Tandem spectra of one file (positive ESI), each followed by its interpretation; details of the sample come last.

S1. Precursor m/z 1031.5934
208.062  0.11 (C7H14NO4S+)
212.959  0.04
337.167  0.04
337.247  0.18 (C19H33N2O3+)
338.240  0.05
462.263  1.00
463.270  0.29
480.100  0.03
480.201  0.03
480.279  0.28
481.271  0.14
482.265  0.07
498.209  0.04
498.296  0.22
499.277  0.09
516.302  0.15
517.276  0.10
560.177  0.05
560.279  0.09
562.272  0.03
626.740  0.03
744.248  0.03
859.307  0.03
899.857  0.03
ID: Composition C52H91N2O14S2+; not identified further. A better scan would help confirm this. Retention 260 s.
Ranked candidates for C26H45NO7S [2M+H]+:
- Taurocholic acid, CC(CCC(=O)NCCS(=O)(=O)O)C1CCC2C3C(O)CC4CC(O)CCC4(C)C3CC(O)C12C, p=0.18
- CC(CCC(=O)NCCS(=O)(=O)O)C1C(O)CC2C3C(O)CC4CC(O)CCC4(C)C3CCC21C, p=0.06
- taurohyocholic acid, CC(CCC(=O)NCCS(=O)(=O)O)C1CCC2C3C(O)C(O)C4CC(O)CCC4(C)C3CCC12C, p=0.04
- not listed, p=0.72

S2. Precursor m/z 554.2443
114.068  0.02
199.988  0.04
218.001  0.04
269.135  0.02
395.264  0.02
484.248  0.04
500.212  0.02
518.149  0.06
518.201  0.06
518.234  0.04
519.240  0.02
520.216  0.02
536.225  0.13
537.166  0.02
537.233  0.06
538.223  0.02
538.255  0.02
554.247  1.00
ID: Ion formula probably C29H36N3O8+. A better scan would help confirm this. Retention 261 s.

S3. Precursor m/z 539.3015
105.096  0.04
124.998  0.03
142.939  0.04
146.979  0.12
184.073  0.23
215.183  0.03
241.101  0.03
255.217  0.03
260.121  0.03
317.158  0.03
329.204  0.03
335.238  0.04
383.308  0.04
424.480  0.03
441.217  0.05
441.329  1.00 (C27H46NaO3+)
442.327  0.26
443.337  0.03
459.272  0.05
459.343  0.39 (C27H48NaO4+)
460.346  0.09
461.352  0.03
481.234  0.11
482.224  0.04
482.360  0.04
ID: C27H48NaO7S+; most likely C27H48O7S as [M+Na]+. No structure assigned. A better scan would help confirm this. Retention 332 s.

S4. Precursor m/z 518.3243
104.107  0.14 (C5H14NO+)
105.071  0.04
111.120  0.02
146.950  0.03
146.977  0.04
156.173  0.02
183.945  0.02
184.011  0.02
184.073  1.00 (C5H15NO4P+)
185.076  0.06
187.151  0.02
219.212  0.02
233.188  0.02
236.968  0.02
258.109  0.03
311.252  0.04
457.218  0.10
458.221  0.06
462.250  0.03
464.280  0.02
500.313  0.04
516.306  0.02
516.359  0.02
518.321  0.07 (precursor)
ID: C26H49NO7P+; most likely C26H48NO7P as [M+H]+. No structure assigned. Likely class: Glycerophospholipids. Retention 333 s.

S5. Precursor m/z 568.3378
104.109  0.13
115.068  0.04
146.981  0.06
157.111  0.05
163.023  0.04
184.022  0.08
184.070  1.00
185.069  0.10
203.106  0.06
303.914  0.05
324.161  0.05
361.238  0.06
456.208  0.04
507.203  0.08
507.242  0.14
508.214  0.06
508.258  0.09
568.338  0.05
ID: Composition C30H51NO7P+; not identified further. A better scan would help confirm this. Retention 352 s.

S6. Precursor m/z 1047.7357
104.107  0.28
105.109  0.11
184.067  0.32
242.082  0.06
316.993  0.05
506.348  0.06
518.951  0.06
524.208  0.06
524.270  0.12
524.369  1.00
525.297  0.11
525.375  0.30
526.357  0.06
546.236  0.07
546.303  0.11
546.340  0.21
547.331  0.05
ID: Composition C52H109N2O14P2+; not identified further. A better scan would help confirm this. Some main peaks are unassigned, so the spectrum may be mixed. Retention 389 s.

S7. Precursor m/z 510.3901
98.981  0.05
104.000  0.03
104.105  0.86 (C5H14NO+)
105.110  0.05
112.046  0.02
125.002  0.16
155.011  0.03
167.984  0.03
179.167  0.03
181.021  0.02
184.072  1.00 (C5H15NO4P+)
185.079  0.10
243.075  0.03
274.944  0.03
301.128  0.03
339.287  0.13
340.296  0.05
387.176  0.03
419.216  0.02
475.268  0.03
507.239  0.04
507.319  0.14
508.293  0.05
508.337  0.09
510.393  0.19 (precursor)
ID: C26H57NO6P+; most likely C26H56NO6P as [M+H]+. No structure assigned. Likely class: Glycerophospholipids. A better scan would help confirm this. Retention 397 s.

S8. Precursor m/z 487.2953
147.121  0.02
262.998  0.06
263.044  0.60 (C13H12O4P+)
264.038  0.09
281.064  0.03
319.106  0.87 (C17H20O4P+)
320.108  0.24
360.094  0.03
375.064  0.05
375.169  1.00 (C21H28O4P+)
376.081  0.02
376.148  0.11
376.180  0.20
377.177  0.03
393.181  0.03
431.230  0.06 (C25H36O4P+)
432.221  0.04
ID: [M+H]+ of C29H43O4P; best candidate, uncertain: CC(C)(C)c1cc2c(c(C(C)(C)C)c1)OP(=O)(O)Oc1c(cc(C(C)(C)C)cc1C(C)(C)C)C2. Retention 425 s.
Ranked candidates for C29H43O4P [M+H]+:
- CC(C)(C)c1cc2c(c(C(C)(C)C)c1)OP(=O)(O)Oc1c(cc(C(C)(C)C)cc1C(C)(C)C)C2, p=0.57
- not listed, p=0.43

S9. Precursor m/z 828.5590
146.984  0.11 (C4H4O4P+)
184.072  1.00 (C5H15NO4P+)
185.073  0.07
186.079  0.04
208.892  0.04
216.927  0.06
226.950  0.11
294.932  0.04
430.849  0.04
542.867  0.04
556.902  0.07
645.469  0.15
646.502  0.15
647.503  0.04
760.498  0.06
767.440  0.05
769.428  0.04
769.481  0.06 (C45H70O8P+)
770.484  0.09
793.558  0.04
828.547  0.21 (precursor)
ID: C48H79NO8P+; most likely C48H78NO8P as [M+H]+. No structure assigned. Likely class: Glycerophospholipids. A better scan would help confirm this. Retention 482 s.

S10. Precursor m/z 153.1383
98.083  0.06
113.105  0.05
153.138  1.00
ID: Composition C9H17N2+; not identified further. A better scan would help confirm this. Retention 482 s.

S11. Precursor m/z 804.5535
146.981  0.04
171.005  0.01
184.073  0.25 (C5H15NO4P+)
185.072  0.01
189.016  0.02
301.140  0.11
302.142  0.03
413.264  1.00
414.268  0.28
415.268  0.04
416.268  0.01
431.279  0.01
454.284  0.01
599.499  0.01
621.486  0.04
622.488  0.01
745.429  0.01
745.480  0.02
804.555  0.02 (precursor)
ID: Probably PC 38:7, C46H78NO8P, as [M+H]+. A better scan would help confirm this. Retention 495 s.

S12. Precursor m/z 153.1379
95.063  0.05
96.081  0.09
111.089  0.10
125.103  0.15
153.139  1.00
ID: Ion formula probably C9H17N2+. A better scan would help confirm this. Retention 501 s.

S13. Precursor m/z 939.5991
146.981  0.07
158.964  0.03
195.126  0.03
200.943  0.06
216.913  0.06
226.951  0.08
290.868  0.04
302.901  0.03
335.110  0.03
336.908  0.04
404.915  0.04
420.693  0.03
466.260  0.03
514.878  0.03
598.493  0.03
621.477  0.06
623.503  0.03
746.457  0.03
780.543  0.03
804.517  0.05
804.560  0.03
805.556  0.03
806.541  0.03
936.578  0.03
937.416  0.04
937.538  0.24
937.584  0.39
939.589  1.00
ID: Ion formula probably C51H88O13P+. A better scan would help confirm this. Retention 523 s.

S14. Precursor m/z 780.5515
123.118  0.03
125.002  0.02
146.982  0.85 (C2H5NaO4P+)
147.988  0.05
158.961  0.05
164.993  0.02
184.073  1.00
185.076  0.05
200.956  0.05 (C4H3NaO6P+)
208.890  0.02
216.919  0.07
226.953  0.07
410.854  0.02
441.231  0.06
465.230  0.05
575.509  0.18
576.505  0.09
597.352  0.03
597.481  0.40
598.435  0.08
598.487  0.19
599.504  0.03
721.479  0.23 (C39H71NaO8P+)
722.481  0.08
723.493  0.03
724.463  0.02
724.493  0.03
780.541  0.20
ID: Ion formula probably C42H80NNaO8P+. Retention 543 s.

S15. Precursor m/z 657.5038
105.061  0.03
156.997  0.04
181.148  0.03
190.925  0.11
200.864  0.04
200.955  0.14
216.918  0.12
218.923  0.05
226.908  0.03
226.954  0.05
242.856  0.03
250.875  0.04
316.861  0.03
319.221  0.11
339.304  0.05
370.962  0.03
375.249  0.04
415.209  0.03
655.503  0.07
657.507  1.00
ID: Ion formula probably C39H70NaO6+. A better scan would help confirm this. Retention 544 s.

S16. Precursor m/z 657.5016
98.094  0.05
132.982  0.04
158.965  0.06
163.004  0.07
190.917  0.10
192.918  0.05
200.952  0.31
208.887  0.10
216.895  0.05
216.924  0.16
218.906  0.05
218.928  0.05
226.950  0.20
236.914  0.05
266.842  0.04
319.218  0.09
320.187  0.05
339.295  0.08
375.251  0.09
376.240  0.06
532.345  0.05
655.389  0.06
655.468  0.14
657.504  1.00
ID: Ion formula probably C39H70NaO6+. A better scan would help confirm this. Retention 546 s.

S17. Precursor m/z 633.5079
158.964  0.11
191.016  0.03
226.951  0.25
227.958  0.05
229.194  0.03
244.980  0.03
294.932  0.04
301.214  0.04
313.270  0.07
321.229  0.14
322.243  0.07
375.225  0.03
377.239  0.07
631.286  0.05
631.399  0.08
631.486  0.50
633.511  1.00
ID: Composition C37H70NaO6+; not identified further. A better scan would help confirm this. Retention 556 s.

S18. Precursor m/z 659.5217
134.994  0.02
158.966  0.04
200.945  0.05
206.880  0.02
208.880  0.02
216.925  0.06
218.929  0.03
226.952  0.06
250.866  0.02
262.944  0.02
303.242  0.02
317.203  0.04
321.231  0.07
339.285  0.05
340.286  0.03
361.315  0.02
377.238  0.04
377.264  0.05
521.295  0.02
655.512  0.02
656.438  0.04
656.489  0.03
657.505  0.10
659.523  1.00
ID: Composition C39H72NaO6+; not identified further. A better scan would help confirm this. Retention 557 s.

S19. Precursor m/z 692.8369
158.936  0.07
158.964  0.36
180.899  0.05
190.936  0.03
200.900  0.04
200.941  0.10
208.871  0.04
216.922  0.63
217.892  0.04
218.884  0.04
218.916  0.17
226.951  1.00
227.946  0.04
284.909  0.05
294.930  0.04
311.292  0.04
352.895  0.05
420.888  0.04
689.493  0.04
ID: Likely inorganic or metal-containing ion. Retention 581 s.

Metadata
Source given for the study: animalia
Mass spectrometer: maXis
Preparation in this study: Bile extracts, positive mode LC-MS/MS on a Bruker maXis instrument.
Method: positive mode LC-MS/MS, maXis
Material: bile
Project: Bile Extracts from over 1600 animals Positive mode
Keywords: Bile Acids, Animals, Bile Salts
